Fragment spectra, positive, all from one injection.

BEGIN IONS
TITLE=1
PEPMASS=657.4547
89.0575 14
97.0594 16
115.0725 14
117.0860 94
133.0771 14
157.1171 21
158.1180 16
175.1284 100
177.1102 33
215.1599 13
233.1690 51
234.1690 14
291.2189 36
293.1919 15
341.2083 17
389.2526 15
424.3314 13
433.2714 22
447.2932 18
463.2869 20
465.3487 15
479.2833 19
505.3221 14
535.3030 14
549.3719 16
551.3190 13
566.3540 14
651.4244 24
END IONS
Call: Best ion formula, uncertain: C34H66NaO10+. The call may need more than this one scan. Some main peaks are unassigned, so the spectrum may be mixed. Retention time: 9.6 min.

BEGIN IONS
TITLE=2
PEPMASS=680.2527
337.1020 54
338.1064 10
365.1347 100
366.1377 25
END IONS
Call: Formula candidates: C32H42NO15+ (score 0.32, explains 100%). Retention time: 9.1 min.

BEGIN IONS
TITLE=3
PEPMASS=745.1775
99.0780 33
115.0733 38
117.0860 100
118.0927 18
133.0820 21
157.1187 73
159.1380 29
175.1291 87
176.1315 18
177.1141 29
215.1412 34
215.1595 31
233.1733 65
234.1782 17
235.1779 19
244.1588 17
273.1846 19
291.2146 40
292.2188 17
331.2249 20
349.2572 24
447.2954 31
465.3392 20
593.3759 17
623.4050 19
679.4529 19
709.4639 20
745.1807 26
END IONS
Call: Not annotated. Retention time: 10.3 min.

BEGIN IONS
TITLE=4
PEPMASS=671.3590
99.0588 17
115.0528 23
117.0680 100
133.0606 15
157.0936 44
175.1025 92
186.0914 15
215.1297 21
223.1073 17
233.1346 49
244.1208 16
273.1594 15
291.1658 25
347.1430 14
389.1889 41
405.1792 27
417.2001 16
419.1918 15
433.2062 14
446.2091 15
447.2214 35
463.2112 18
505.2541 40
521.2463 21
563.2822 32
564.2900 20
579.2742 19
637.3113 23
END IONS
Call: Fragments with one fitting formula: 117.0680 C9H9+, 115.0528 C9H7+. Retention time: 10.7 min.

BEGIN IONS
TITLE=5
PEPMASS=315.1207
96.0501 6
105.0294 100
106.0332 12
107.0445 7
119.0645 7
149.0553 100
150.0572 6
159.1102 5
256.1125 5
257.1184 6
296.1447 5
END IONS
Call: Ion formula C18H19O5+; adduct and structure open. A better scan would help confirm this. Some main peaks are unassigned, so the spectrum may be mixed. Retention time: 9.2 min.

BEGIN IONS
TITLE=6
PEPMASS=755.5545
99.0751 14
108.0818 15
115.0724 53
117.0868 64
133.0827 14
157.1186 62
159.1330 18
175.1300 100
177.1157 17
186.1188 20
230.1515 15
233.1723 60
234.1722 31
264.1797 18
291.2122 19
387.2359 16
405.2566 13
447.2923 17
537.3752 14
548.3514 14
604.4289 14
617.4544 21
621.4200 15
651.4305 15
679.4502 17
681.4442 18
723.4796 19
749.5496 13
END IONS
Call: Best ion formula, uncertain: C39H79O13+. A better scan would help confirm this. Some main peaks are unassigned, so the spectrum may be mixed. Retention time: 11.6 min.

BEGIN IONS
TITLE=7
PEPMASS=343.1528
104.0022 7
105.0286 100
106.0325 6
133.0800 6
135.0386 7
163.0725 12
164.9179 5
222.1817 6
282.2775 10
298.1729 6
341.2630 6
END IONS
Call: Ion formula C20H23O5+; adduct and structure open. Some main peaks are unassigned, so the spectrum may be mixed. Retention time: 9.5 min.

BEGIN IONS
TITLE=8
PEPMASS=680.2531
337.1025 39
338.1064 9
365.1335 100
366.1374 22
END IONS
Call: Formula candidates: C32H42NO15+ (score 0.36, explains 93%). Retention time: 13.1 min.

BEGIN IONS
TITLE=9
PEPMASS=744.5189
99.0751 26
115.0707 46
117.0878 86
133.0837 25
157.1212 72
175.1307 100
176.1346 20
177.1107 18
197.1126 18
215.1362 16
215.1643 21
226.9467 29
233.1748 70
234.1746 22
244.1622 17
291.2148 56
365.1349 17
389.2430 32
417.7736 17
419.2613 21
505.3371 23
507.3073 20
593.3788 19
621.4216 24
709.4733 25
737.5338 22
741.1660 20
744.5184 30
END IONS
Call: Mass differences fit H2O + NH3 to 709.4733. Fragments with one fitting formula: 157.1212 C9H17O2+. Retention time: 11.7 min.

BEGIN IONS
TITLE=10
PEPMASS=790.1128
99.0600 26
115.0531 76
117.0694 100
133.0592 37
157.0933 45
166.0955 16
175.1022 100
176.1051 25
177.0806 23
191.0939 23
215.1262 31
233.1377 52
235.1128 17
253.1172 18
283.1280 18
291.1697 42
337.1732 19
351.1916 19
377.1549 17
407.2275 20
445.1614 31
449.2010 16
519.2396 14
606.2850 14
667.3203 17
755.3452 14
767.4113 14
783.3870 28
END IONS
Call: Fragments with one fitting formula: 117.0694 C9H9+, 115.0531 C9H7+. Retention time: 10.5 min.

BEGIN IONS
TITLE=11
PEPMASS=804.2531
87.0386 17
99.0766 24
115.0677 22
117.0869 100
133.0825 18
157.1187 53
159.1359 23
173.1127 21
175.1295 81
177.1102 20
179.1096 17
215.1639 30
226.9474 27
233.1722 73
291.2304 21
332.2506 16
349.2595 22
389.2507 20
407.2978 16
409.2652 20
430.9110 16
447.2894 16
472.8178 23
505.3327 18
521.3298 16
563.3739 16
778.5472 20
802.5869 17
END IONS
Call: Best ion formula, uncertain: C34H46NO21+. A better scan would help confirm this. Some main peaks are unassigned, so the spectrum may be mixed. Retention time: 12.1 min.

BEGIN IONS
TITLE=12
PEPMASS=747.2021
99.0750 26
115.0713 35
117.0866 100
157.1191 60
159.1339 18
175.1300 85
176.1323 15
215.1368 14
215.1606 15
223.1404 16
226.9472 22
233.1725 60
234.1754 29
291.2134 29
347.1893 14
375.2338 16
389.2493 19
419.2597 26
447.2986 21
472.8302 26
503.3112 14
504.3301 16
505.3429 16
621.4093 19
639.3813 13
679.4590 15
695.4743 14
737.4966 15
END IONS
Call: Not annotated. Retention time: 12.4 min.

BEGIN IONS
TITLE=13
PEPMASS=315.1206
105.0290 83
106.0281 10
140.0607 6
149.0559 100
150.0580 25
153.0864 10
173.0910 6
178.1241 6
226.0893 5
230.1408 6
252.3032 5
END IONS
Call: Ion formula C18H19O5+; adduct and structure open. A better scan would help confirm this. Some main peaks are unassigned, so the spectrum may be mixed. Retention time: 9.7 min.

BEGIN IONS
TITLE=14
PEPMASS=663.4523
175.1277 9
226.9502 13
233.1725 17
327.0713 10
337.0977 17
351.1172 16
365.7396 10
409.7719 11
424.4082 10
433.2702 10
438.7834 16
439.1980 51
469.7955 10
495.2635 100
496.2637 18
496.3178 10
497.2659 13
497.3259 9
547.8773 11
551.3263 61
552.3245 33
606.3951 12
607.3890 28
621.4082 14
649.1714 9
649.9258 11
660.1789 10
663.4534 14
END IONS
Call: Ion formula C42H64O4P+; adduct and structure open. A better scan would help confirm this. Retention time: 12.6 min.

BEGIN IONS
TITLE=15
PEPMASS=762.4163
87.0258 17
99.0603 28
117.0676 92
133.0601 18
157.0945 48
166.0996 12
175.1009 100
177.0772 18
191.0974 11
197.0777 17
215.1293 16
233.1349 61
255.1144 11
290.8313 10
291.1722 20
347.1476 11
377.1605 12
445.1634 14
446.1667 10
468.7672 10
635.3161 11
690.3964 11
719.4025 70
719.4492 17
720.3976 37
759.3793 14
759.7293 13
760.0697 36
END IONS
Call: Mass differences fit C2H2O to 720.3976, HNCO to 719.4025. Retention time: 10.6 min.

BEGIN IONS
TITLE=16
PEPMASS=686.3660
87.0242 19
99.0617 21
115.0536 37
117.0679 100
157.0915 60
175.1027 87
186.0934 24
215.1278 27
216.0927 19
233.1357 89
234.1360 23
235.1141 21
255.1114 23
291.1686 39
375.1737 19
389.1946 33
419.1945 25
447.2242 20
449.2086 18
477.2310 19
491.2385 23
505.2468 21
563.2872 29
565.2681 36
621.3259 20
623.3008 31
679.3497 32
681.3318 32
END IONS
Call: Fragments with one fitting formula: 117.0679 C9H9+, 115.0536 C9H7+. Retention time: 10.6 min.

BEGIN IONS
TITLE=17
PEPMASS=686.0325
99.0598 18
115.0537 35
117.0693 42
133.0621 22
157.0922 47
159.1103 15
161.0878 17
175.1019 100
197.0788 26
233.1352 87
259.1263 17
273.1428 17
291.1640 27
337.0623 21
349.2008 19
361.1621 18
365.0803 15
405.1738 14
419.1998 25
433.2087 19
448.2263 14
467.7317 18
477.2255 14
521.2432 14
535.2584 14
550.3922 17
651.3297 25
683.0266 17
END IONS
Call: Fragments with one fitting formula: 117.0693 C9H9+, 115.0537 C9H7+. Retention time: 10.5 min.

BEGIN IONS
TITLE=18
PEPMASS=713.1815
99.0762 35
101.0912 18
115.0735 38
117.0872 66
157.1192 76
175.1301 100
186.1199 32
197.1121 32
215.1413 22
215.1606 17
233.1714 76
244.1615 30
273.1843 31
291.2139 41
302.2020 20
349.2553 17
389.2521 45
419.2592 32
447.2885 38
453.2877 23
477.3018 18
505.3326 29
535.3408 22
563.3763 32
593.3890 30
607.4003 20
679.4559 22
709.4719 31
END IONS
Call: Not annotated. Retention time: 12.1 min.

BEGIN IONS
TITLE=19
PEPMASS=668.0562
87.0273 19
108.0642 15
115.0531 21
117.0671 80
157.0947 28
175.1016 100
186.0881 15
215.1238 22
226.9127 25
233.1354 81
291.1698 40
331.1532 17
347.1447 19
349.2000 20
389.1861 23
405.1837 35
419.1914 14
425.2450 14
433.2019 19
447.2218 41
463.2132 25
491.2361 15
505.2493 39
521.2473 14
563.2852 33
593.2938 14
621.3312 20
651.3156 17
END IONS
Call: Fragments with one fitting formula: 115.0531 C9H7+, 108.0642 C3H10NO3+. Retention time: 10.7 min.

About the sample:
Source: Mus musculus
Instrument: maXis
Strain: C57BL/6NHsd
Material: feces
Project: Letrozole Treated Mice Fecal Metabolome
